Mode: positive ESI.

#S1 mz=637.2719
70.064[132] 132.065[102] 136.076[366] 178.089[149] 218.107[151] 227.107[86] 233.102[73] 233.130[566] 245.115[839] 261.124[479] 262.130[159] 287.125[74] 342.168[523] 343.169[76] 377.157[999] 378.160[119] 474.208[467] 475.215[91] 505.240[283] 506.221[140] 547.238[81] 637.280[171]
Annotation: C29H41N4O12+; most likely C29H40N4O12 as [M+H]+. No structure assigned. Likely class: Carboxylic acids and derivatives. RT = 26 s.
Peak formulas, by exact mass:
  136.076 C8H10NO+
  178.089 C10H12NO2+
  218.107 C12H14N2O2+•
  233.130 C13H17N2O2+
  245.115 C10H17N2O5+
  262.130 C11H20NO6+
  287.125 C12H19N2O6+
  342.168 C15H24N3O6+
  474.208 C27H28N3O5+
  637.280 C29H41N4O12+ precursor

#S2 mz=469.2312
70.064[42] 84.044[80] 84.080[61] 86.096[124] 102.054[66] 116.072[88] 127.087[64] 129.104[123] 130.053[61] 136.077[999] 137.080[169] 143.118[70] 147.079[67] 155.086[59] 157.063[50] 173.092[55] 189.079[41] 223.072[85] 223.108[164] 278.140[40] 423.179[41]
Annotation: C21H33N4O8+; most likely C21H32N4O8 as [M+H]+. No structure assigned. Likely class: Polypeptides. This scan alone may not settle the call. RT = 165 s.
Peak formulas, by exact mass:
  84.044 C4H6NO+
  86.096 C5H12N+
  116.072 C5H10NO2+
  127.087 C6H11N2O+
  129.104 C6H13N2O+
  136.077 C8H10NO+
  143.118 C7H15N2O+
  155.086 C12H11+
  157.063 C6H9N2O3+
  189.079 C9H9N4O+
  223.072 C10H11N2O4+
  223.108 C11H15N2O3+
  278.140 C15H20NO4+
  423.179 C20H27N2O8+

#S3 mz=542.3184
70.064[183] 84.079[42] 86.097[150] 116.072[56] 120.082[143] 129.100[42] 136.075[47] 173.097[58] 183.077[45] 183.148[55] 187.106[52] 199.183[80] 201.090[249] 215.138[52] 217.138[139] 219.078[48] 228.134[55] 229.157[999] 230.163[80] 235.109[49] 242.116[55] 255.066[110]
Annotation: C25H44N5O8+; most likely C25H43N5O8 as [M+H]+. No structure assigned. RT = 204 s.
Peak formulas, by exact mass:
  86.097 C5H12N+
  116.072 C5H10NO2+
  120.082 C8H10N+
  173.097 C12H13O+
  199.183 C11H23N2O+
  201.090 C11H11N3O+•
  219.078 C11H11N2O3+
  229.157 C11H21N2O3+
  235.109 C12H15N2O3+
  242.116 C10H16N3O4+

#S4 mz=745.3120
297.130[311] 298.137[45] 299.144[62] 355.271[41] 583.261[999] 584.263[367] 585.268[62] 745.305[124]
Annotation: Best ion formula, uncertain: C39H45N4O11+. This scan alone may not settle the call. RT = 287 s.
Peak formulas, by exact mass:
  297.130 C22H17O+
  298.137 C20H16N3+
  583.261 C33H35N4O6+

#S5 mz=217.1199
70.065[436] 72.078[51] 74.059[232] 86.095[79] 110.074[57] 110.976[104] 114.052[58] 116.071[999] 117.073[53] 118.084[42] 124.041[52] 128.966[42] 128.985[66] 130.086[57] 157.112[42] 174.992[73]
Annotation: C9H17N2O4+; most likely C9H16N2O4 as [M+H]+. No structure assigned. Likely class: Carboxylic acids and derivatives. This scan alone may not settle the call. RT = 19 s.
Peak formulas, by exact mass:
  70.065 C4H8N+
  116.071 C5H10NO2+
  124.041 C6H6NO2+
  130.086 C6H12NO2+
Structure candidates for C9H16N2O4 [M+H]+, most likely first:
  H-thr-pro-oh, CC(O)C(N)C(=O)N1CCCC1C(=O)O (0.11)
  something else (0.89)

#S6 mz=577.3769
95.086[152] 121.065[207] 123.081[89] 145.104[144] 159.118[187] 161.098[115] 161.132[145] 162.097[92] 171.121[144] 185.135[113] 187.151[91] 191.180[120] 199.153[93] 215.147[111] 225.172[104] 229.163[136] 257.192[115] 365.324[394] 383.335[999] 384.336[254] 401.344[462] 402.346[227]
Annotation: Best ion formula, uncertain: C33H53O8+. RT = 425 s.
Peak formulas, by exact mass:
  95.086 C7H11+
  121.065 C8H9O+
  123.081 C8H11O+
  159.118 C12H15+
  161.098 C11H13O+
  185.135 C14H17+
  191.180 C14H23+
  257.192 C18H25O+
  365.324 C27H41+
  383.335 C27H43O+
  401.344 C27H45O2+
Structure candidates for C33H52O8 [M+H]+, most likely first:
  1-Hydroxyvitamin D3 3-glucopyranoside, C=C1C(=CC=C2CCCC3(C)C2CCC3C(C)CCCC(C)C)CC(OC2OC(C(=O)O)C(O)C(O)C2O)CC1O (0.18)
  something else (0.82)

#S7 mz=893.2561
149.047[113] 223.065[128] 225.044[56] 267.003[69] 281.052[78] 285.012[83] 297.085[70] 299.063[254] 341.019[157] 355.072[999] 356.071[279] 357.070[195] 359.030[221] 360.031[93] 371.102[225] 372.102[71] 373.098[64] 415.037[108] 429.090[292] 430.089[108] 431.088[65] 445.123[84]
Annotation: Likely siloxane background ion. RT = 622 s

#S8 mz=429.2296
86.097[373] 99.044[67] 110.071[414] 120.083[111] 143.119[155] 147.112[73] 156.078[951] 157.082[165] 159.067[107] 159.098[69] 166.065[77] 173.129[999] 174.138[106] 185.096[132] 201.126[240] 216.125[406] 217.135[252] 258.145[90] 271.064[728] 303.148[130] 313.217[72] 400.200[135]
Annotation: Low-mass fragments fit 156.078 C6H10N3O2+, 120.083 C8H10N+, 86.097 C5H12N+. Often a marker: 86.097 (leucine or isoleucine immonium); isomers are possible. Formula: undetermined. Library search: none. RT = 201 s

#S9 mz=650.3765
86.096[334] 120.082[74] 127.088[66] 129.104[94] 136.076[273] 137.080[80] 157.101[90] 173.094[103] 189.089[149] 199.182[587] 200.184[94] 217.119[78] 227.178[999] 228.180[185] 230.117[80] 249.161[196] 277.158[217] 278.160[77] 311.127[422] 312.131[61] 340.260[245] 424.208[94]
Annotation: Low-mass fragments fit 129.104 C6H13N2O+, 120.082 C8H10N+. Formula: undetermined. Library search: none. RT = 203 s

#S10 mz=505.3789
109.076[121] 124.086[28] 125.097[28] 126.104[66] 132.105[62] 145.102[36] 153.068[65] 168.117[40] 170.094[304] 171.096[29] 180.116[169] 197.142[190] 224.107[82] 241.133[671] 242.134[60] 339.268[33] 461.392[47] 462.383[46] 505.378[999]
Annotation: Tentatively CCCCCCCCC=CCCCCCCCC(=O)NCCC(=O)NC(Cc1cncn1C)C(=O)O or a related isomer (C28H48N4O4, [M+H]+). Likely class: Carboxylic acids and derivatives. RT = 374 s.
Peak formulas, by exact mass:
  109.076 C6H9N2+
  125.097 C8H13O+
  126.104 C6H12N3+
  145.102 C11H13+
  170.094 C7H12N3O2+
  197.142 C9H17N4O+
  339.268 C19H35N2O3+
  505.378 C28H49N4O4+ precursor
Structure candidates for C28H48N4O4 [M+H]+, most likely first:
  CCCCCCCCC=CCCCCCCCC(=O)NCCC(=O)NC(Cc1cncn1C)C(=O)O (0.68)
  something else (0.32)

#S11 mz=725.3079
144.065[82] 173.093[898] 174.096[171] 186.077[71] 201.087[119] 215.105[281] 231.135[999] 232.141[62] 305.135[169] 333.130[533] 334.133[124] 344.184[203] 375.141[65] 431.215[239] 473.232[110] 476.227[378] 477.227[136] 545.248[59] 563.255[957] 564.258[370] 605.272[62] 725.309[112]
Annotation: Best ion formula, uncertain: C29H49N4O17+. RT = 24 s.
Peak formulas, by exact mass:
  173.093 C7H13N2O3+
  186.077 C8H12NO4+
  215.105 C9H15N2O4+
  231.135 C10H19N2O4+
  344.184 C15H26N3O6+
  473.232 C22H35NO10+•
  476.227 C20H34N3O10+
  477.227 C21H35NO11+•
  725.309 C29H49N4O17+ precursor

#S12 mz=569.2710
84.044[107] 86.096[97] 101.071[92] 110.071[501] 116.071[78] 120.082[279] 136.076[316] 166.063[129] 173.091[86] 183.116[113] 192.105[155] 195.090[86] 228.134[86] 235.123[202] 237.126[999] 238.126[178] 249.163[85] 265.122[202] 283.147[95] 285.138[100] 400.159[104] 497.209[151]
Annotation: Low-mass fragments fit 120.082 C8H10N+, 116.071 C5H10NO2+, 110.071 C5H8N3+, 101.071 C4H9N2O+, 86.096 C5H12N+. Often a marker: 120.082 (phenylalanine immonium), 110.071 (histidine immonium); isomers are possible. Formula: undetermined. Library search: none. RT = 214 s

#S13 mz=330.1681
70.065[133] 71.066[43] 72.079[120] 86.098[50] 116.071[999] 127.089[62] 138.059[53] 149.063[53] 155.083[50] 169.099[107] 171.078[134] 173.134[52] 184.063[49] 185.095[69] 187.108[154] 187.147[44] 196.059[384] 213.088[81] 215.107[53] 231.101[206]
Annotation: Likely Val-Asp-Pro, CC(C)C(N)C(=O)NC(CC(=O)O)C(=O)N1CCCC1C(=O)O or a close isomer (C14H23N3O6, [M+H]+). Likely class: Carboxylic acids and derivatives. RT = 27 s.
Peak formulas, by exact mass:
  70.065 C4H8N+
  86.098 C5H12N+
  116.071 C5H10NO2+
  155.083 C7H11N2O2+
  169.099 C8H13N2O2+
  171.078 C7H11N2O3+
  173.134 C13H17+
  213.088 C9H13N2O4+
  231.101 C9H15N2O5+
Structure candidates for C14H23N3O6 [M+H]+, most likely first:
  Val-Asp-Pro, CC(C)C(N)C(=O)NC(CC(=O)O)C(=O)N1CCCC1C(=O)O (0.72)
  something else (0.28)

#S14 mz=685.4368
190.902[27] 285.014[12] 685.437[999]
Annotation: Likely siloxane background ion. RT = 671 s

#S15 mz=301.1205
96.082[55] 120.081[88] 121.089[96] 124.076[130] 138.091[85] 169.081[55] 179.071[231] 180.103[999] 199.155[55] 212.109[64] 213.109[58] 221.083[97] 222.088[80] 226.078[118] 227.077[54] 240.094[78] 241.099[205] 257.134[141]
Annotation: Neutral losses: C2H4O2 to 241.099. Low-mass fragments fit 96.082 C6H10N+. Formula: undetermined. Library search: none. RT = 231 s

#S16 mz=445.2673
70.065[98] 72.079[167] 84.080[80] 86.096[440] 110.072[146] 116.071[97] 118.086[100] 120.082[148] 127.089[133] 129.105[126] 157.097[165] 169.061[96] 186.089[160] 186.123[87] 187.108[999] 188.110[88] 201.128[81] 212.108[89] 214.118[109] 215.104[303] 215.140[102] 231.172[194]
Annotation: C20H37N4O7+; most likely C20H36N4O7 as [M+H]+. No structure assigned. Likely class: Polypeptides. This scan alone may not settle the call. RT = 182 s.
Peak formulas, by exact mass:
  70.065 C4H8N+
  110.072 C5H8N3+
  116.071 C5H10NO2+
  120.082 C8H10N+
  127.089 C6H11N2O+
  169.061 C7H9N2O3+
  186.089 C7H12N3O3+
  187.108 C8H15N2O3+
  212.108 C14H14NO+
  215.104 C9H15N2O4+
  215.140 C10H19N2O3+
  231.172 C11H23N2O3+
Structure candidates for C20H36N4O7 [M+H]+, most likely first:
  CC(C)CC(NC(=O)C(NC(=O)C(N)CC(=O)O)C(C)C)C(=O)NC(C(=O)O)C(C)C (in silico) (0.13)
  CCC(C)C(NC(=O)C(NC(=O)C(N)CC(=O)O)C(C)C)C(=O)NC(C(=O)O)C(C)C (in silico) (0.04)
  something else (0.83)

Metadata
Sample origin: Acinonyx jubatus
Mass spectrometer: maXis
Study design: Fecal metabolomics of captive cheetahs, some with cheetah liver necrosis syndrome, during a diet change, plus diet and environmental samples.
Sample metadata: material: feces; health: healthy
Project: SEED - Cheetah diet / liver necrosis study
Tags: cheetah, liver, diet, food, fecal
